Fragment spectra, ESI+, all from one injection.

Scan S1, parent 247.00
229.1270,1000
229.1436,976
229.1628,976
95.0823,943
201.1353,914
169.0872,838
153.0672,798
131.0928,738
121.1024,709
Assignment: Likely inorganic or metal-containing ion. A better scan would help confirm this. Estimated probability 0.78. Elutes at 8.2 min.

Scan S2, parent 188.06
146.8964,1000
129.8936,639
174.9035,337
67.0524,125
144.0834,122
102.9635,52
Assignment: Likely inorganic or metal-containing ion. Estimated probability 0.80. Elutes at 8.2 min.

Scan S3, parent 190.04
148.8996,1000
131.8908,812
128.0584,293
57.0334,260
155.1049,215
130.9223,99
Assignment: Likely inorganic or metal-containing ion. A better scan would help confirm this. Estimated probability 0.78. Elutes at 8.2 min.

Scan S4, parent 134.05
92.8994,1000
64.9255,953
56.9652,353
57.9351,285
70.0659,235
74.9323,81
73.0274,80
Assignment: Likely inorganic or metal-containing ion. Estimated probability 0.80. Elutes at 8.2 min.

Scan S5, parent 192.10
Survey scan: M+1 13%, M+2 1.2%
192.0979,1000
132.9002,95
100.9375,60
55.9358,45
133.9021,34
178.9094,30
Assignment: Likely inorganic or metal-containing ion. A better scan would help confirm this. Estimated probability 0.78. Elutes at 8.2 min.

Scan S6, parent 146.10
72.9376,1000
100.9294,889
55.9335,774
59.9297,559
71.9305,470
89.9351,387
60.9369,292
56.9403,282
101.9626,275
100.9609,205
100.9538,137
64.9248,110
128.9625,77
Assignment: Likely inorganic or metal-containing ion. Estimated probability 0.80. Elutes at 8.2 min.

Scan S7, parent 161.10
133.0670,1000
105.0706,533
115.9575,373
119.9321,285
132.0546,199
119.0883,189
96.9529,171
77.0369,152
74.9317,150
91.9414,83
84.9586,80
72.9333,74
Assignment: Likely inorganic or metal-containing ion. A better scan would help confirm this. Estimated probability 0.78. Elutes at 8.2 min.

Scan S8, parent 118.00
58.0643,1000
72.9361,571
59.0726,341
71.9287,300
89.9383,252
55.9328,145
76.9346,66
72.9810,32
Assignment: Likely inorganic or metal-containing ion. Estimated probability 0.80. Elutes at 8.2 min.

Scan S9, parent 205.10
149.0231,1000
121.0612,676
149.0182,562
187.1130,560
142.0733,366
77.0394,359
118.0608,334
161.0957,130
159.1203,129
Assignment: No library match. No formula scored well. Elutes at 8.2 min.

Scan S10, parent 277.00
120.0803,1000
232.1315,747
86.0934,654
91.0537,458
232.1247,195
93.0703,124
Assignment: Likely inorganic or metal-containing ion. A better scan would help confirm this. Estimated probability 0.78. Elutes at 8.2 min.

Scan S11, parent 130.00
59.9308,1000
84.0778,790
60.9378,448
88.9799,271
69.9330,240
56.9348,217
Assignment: Likely inorganic or metal-containing ion. Estimated probability 0.80. Elutes at 8.2 min.

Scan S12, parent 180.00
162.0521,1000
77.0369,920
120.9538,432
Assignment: Likely inorganic or metal-containing ion. A better scan would help confirm this. Estimated probability 0.78. Elutes at 8.2 min.

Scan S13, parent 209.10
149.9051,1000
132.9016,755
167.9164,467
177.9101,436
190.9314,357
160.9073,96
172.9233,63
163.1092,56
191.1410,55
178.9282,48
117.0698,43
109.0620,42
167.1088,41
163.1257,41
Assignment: Likely inorganic or metal-containing ion. Estimated probability 0.80. Elutes at 8.2 min.

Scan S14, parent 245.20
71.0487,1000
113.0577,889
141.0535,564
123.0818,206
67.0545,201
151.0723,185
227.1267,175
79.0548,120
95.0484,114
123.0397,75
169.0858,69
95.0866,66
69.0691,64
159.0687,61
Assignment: Likely inorganic or metal-containing ion. A better scan would help confirm this. Estimated probability 0.78. Elutes at 8.2 min.

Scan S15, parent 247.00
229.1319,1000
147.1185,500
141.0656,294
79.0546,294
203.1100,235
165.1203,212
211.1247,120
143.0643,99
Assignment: Likely inorganic or metal-containing ion. A better scan would help confirm this. Estimated probability 0.78. Elutes at 8.2 min.

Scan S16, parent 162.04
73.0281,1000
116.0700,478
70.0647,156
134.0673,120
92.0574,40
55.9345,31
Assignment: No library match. No formula scored well. By mass alone: 73.0281 C3H5O2+. Elutes at 8.2 min.

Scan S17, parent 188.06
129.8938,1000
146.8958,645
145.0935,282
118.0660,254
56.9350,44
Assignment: Likely inorganic or metal-containing ion. A better scan would help confirm this. Estimated probability 0.78. Elutes at 8.3 min.

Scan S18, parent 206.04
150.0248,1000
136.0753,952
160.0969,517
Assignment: Likely inorganic or metal-containing ion. A better scan would help confirm this. Estimated probability 0.78. Elutes at 8.3 min.

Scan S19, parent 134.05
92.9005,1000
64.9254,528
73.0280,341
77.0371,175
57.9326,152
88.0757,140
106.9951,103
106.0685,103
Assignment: Likely inorganic or metal-containing ion. A better scan would help confirm this. Estimated probability 0.78. Elutes at 8.3 min.

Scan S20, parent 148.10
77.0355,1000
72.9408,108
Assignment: Likely inorganic or metal-containing ion. A better scan would help confirm this. Estimated probability 0.76. Elutes at 8.3 min.

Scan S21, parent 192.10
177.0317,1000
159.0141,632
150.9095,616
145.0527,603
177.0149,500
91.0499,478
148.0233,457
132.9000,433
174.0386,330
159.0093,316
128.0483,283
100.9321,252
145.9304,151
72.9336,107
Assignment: Likely inorganic or metal-containing ion. A better scan would help confirm this. Estimated probability 0.78. The spectrum may be mixed. Elutes at 8.3 min.

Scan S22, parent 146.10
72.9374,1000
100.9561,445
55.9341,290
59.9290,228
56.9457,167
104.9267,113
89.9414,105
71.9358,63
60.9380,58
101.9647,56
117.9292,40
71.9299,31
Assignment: Likely inorganic or metal-containing ion. Estimated probability 0.80. Elutes at 8.3 min.

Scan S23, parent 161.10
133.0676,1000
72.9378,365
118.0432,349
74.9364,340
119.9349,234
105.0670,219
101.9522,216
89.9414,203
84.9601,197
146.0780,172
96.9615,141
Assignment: Likely inorganic or metal-containing ion. A better scan would help confirm this. Estimated probability 0.78. Elutes at 8.3 min.

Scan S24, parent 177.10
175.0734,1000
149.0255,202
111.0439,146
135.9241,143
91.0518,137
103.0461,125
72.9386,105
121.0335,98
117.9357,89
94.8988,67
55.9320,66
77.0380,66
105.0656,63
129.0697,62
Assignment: Likely inorganic or metal-containing ion. A better scan would help confirm this. Estimated probability 0.78. Elutes at 8.3 min.

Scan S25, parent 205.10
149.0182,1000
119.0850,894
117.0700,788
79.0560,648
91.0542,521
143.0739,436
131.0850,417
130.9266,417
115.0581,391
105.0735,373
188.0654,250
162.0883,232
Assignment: Likely inorganic or metal-containing ion. A better scan would help confirm this. Estimated probability 0.78. Elutes at 8.3 min.

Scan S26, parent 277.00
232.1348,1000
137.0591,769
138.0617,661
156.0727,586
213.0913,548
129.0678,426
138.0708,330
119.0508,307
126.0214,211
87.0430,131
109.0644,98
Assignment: Likely inorganic or metal-containing ion. A better scan would help confirm this. Estimated probability 0.78. Elutes at 8.3 min.

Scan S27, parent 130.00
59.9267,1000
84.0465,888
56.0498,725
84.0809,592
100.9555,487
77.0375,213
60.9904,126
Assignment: Likely inorganic or metal-containing ion. A better scan would help confirm this. Estimated probability 0.78. Elutes at 8.3 min.

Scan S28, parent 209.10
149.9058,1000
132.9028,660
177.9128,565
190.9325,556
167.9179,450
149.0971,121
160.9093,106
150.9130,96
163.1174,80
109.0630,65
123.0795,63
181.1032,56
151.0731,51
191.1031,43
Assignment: Likely inorganic or metal-containing ion. Estimated probability 0.80. Elutes at 8.3 min.

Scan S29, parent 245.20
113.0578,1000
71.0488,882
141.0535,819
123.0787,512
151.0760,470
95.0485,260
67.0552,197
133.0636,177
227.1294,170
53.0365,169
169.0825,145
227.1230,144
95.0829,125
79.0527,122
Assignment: Likely inorganic or metal-containing ion. A better scan would help confirm this. Estimated probability 0.78. Elutes at 8.3 min.

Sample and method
Sample origin: Mus musculus
Mass spectrometer: ABI Sciex 5600 TripleTOF
Treatment: none (chow diet)
Material: serum
Genotype: wild type
Run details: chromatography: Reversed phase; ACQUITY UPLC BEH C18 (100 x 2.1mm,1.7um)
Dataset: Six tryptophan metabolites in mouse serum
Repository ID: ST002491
